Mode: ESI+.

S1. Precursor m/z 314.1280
(181.0765 16%) <C12H9N2+>, (182.0842 100%) <C12H10N2+•>, (183.0877 14%), (238.0715 2%), (286.1347 3%), (314.1294 50%) <precursor>
Assignment: [M+H]+ of C20H15N3O; best candidate, uncertain: 3-(9H-pyrido[3,4-b]indol-1-ylmethyl)-1,3-dihydroindol-2-one, O=C1Nc2ccccc2C1Cc1nccc2c1[nH]c1ccccc12. Estimated probability 0.66. tR 11.0 min.
Possible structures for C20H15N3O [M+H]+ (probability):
3-(9H-pyrido[3,4-b]indol-1-ylmethyl)-1,3-dihydroindol-2-one, O=C1Nc2ccccc2C1Cc1nccc2c1[nH]c1ccccc12: 66%
none of these: 34%

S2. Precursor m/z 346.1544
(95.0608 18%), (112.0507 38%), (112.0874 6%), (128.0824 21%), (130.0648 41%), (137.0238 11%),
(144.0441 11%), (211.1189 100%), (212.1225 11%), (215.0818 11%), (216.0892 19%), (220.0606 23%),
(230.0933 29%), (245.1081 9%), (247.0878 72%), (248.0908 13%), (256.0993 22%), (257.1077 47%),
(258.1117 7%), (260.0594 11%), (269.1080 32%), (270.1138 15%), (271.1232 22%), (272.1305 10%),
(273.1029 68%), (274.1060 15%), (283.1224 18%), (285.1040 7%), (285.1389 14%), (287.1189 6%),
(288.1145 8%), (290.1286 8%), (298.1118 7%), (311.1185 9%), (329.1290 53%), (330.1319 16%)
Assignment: Neutral losses: NH3 to 329.1290, C2H5NO2 to 271.1232. Small ions: 130.0648 C9H8N+, 128.0824 C5H10N3O+, 112.0874 C5H10N3+, 112.0507 C4H6N3O+, 95.0608 C5H7N2+. Possible markers: 130.0648 (indole methylene). tR 12.6 min.

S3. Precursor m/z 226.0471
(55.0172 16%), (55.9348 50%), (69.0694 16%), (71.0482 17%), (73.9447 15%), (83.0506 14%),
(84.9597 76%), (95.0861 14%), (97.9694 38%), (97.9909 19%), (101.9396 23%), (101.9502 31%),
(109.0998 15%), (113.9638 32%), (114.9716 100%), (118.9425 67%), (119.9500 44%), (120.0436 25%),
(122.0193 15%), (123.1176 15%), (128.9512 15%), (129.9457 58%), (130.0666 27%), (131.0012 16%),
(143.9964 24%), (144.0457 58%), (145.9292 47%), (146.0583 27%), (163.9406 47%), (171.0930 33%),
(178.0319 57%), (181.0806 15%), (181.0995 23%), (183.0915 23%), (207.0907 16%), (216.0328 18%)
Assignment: No annotation. tR 14.2 min.

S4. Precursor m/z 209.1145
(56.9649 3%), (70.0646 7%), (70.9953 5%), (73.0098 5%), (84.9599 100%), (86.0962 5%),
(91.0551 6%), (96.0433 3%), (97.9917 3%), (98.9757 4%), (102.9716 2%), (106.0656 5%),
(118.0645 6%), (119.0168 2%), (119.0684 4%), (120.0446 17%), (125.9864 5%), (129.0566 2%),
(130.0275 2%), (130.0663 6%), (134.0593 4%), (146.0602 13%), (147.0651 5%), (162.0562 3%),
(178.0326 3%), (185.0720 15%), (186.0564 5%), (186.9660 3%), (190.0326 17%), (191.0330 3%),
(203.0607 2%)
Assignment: Best ion formula, uncertain: C10H18NaO3+. The call may need more than this one scan. Some main peaks are unassigned, so the spectrum may be mixed. tR 14.0 min.

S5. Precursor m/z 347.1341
(72.0441 2%), (95.0606 19%) <C5H7N2+>, (96.0660 2%), (110.0716 4%) <C5H8N3+>, (112.0870 7%) <C5H10N3+>, (128.0822 24%) <C5H10N3O+>,
(130.0651 2%), (137.0235 13%) <C7H5O3+>, (138.0666 3%), (144.0448 7%) <C9H6NO+>, (162.0553 3%), (192.0665 3%),
(211.1194 100%) <C9H15N4O2+>, (212.1225 11%), (220.0611 23%) <C11H10NO4+>, (221.0647 3%), (237.0871 3%), (347.1358 5%) <precursor>
Assignment: Likely formula C16H18N4O5 ([M+H]+, ion C16H19N4O5+). Likely class: Carboxylic acids and derivatives. Estimated probability 0.89. tR 11.0 min.
Possible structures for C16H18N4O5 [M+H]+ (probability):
CC1OC(c2cccc(O)c2O)=NC1C(=O)N(O)CCc1c[nH]cn1: 30%
OPV, CC1ON(CCc2cnc[nH]2)C(=O)C1NC(=O)c1cccc(O)c1O: 23%
none of these: 47%

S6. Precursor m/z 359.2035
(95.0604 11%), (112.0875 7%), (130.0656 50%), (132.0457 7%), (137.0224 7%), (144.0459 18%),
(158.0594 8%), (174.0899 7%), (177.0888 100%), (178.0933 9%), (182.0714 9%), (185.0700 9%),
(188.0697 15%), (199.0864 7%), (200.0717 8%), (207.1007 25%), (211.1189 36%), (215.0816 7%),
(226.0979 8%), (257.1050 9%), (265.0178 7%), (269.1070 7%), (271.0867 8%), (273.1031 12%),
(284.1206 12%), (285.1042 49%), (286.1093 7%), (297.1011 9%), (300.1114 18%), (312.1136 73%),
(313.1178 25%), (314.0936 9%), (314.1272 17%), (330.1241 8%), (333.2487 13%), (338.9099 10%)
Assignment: The ion is C14H27N6O5+. A better scan would help confirm this. tR 14.6 min.

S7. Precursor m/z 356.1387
(94.0657 5%) <C6H8N+>, (95.0605 13%) <C5H7N2+>, (112.0872 7%), (118.0660 8%) <C8H8N+>, (128.0816 7%), (130.0653 14%) <C9H8N+>,
(144.0440 4%) <C9H6NO+>, (144.0808 9%) <C10H10N+>, (146.0607 50%) <C9H8NO+>, (147.0647 5%), (169.0763 100%) <C11H9N2+>, (170.0603 5%) <C11H8NO+>,
(170.0799 17%), (184.0873 9%) <C11H10N3+>, (188.0710 89%) <C11H10NO2+>, (189.0746 9%), (195.0573 4%), (197.0708 6%) <C12H9N2O+>,
(205.0191 4%), (208.0792 4%), (211.1195 72%), (212.1231 9%), (226.0984 6%) <C13H12N3O+>, (227.0826 7%) <C13H11N2O2+>,
(248.0710 4%), (257.1078 4%), (264.0671 32%), (265.0699 8%), (276.0653 9%), (282.0776 11%),
(284.1173 11%), (291.0765 3%), (304.0622 4%), (312.1130 34%) <C20H14N3O+ (C2H4O lost)>, (313.1176 8%), (356.1407 9%) <precursor>
Assignment: Best ion formula, uncertain: C22H18N3O2+. This ion alone may not settle the call. Estimated probability 0.81. tR 11.7 min.

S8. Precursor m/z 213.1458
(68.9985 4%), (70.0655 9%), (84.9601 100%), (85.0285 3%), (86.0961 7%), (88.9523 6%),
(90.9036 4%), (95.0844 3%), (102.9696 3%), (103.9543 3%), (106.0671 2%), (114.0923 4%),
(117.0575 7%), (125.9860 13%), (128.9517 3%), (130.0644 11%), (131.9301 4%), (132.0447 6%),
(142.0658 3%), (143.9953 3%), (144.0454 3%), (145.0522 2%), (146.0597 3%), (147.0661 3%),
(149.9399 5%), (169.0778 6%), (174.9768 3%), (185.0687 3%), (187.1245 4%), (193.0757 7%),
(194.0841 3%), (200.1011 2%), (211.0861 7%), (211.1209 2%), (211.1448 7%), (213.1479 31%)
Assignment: Unassigned. tR 14.7 min.

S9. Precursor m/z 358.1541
(72.0444 2%), (95.0605 7%) <C5H7N2+>, (112.0872 5%) <C5H10N3+>, (130.0653 5%) <C9H8N+>, (144.0453 2%), (160.0753 2%),
(211.1191 32%), (212.1229 4%), (216.0344 2%), (223.1235 5%) <C15H15N2+>, (269.1075 5%) <C19H13N2+ (C3H7NO2 lost)>, (270.1123 3%),
(273.1007 2%), (284.1177 3%), (285.1230 2%), (297.1254 2%), (312.1136 65%) <C20H14N3O+ (C2H6O lost)>, (313.1178 15%),
(315.0406 6%), (326.1293 100%) <C21H16N3O+ (CH4O lost)>, (327.1357 58%), (328.1400 16%), (329.1452 3%), (333.0513 6%),
(343.0353 6%), (356.1400 6%), (358.1559 16%) <precursor>
Assignment: Best ion formula, uncertain: C22H20N3O2+. Estimated probability 0.57. tR 13.7 min.

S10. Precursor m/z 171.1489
(72.0444 100%) <C3H6NO+ (C6H13N lost)>, (73.0478 4%), (80.9927 4%), (83.0858 18%) <C6H11+ (C3H8N2O lost)>, (84.9594 7%), (88.0137 9%),
(88.9524 2%), (89.0710 28%) <C3H9N2O+ (C6H10 lost)>, (91.0537 2%), (104.0089 10%), (108.9874 3%), (122.0194 9%),
(130.0650 2%), (132.0037 5%), (150.0141 3%), (171.1486 4%) <precursor>
Assignment: [M+H]+ of C9H18N2O; a weak lead is 3-Cyclohexyl-1,1-dimethylurea, CN(C)C(=O)NC1CCCCC1 or something close to it. A better scan would help confirm this. Estimated probability 0.54. tR 12.1 min.
Possible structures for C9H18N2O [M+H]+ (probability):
3-Cyclohexyl-1,1-dimethylurea, CN(C)C(=O)NC1CCCCC1: 39%
none of these: 61%

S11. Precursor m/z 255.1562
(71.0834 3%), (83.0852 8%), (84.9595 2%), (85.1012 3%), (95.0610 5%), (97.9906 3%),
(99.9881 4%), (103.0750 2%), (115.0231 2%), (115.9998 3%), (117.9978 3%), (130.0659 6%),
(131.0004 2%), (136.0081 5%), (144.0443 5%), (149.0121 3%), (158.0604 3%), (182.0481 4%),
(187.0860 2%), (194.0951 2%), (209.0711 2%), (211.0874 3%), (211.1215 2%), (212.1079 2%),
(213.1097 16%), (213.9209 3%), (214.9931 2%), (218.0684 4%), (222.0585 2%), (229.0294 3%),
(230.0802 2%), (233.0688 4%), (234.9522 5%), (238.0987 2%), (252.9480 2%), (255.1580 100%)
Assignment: Best ion formula, uncertain: C12H24NaO4+. A better scan would help confirm this. tR 13.4 min.

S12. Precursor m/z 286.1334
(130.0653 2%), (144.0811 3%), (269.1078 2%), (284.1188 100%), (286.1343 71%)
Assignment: Likely formula C19H15N3 ([M+H]+, ion C19H16N3+). tR 12.5 min.

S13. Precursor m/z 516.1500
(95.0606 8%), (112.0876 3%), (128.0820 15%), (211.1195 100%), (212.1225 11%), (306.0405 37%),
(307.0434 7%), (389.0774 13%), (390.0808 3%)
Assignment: Small ions: 128.0820 C5H10N3O+, 95.0606 C5H7N2+. tR 13.2 min.

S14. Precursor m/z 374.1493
(118.0665 2%), (130.0660 5%) <C9H8N+>, (144.0448 12%) <C9H6NO+>, (144.0813 48%) <C10H10N+>, (145.0848 7%), (146.0608 3%),
(174.0555 100%) <C10H8NO2+>, (175.0589 13%), (185.0709 3%), (200.0712 15%) <C12H10NO2+>, (201.0738 2%), (211.1198 5%),
(229.0981 3%), (248.0235 2%)
Assignment: Likely formula C22H19N3O3 ([M+H]+, ion C22H20N3O3+). Estimated probability 0.84. tR 11.7 min.

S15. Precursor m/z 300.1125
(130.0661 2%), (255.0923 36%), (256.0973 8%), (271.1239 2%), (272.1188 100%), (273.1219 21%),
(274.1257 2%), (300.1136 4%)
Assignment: Neutral losses: CO to 272.1188, CH3NO to 255.0923. Candidate ion formulas, none certain: C19H14N3O+, score 0.91. If right, neutral C19H13N3O, [M+H]+. Assuming C19H14N3O+: fragments: 272.1188 C18H14N3+, 255.0923 C18H11N2+. tR 13.0 min.

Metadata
Organism: Pseudomonas putida
Mass spectrometer: maXis
Preparation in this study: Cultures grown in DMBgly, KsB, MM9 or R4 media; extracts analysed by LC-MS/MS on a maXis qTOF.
Sample: medium: DMBgly; strain: BW11M1
Study: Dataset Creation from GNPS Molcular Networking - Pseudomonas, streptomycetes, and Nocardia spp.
